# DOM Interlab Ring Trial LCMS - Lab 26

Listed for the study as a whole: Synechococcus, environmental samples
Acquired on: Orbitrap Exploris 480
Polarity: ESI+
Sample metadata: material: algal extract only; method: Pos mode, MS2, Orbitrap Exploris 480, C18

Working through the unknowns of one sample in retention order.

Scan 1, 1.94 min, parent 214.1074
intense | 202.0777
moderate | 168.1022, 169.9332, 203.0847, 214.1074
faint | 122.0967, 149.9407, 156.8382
Composition C10H16NO4+; not identified further. This scan alone may not settle the call. Some main peaks are unassigned, so the spectrum may be mixed.

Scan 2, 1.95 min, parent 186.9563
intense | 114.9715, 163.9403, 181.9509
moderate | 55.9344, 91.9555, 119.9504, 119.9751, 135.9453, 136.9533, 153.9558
Reads as inorganic or metal-containing ion.

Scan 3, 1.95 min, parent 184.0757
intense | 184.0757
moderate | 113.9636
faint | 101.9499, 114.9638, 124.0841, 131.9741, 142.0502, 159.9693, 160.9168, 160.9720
Reads as inorganic or metal-containing ion.
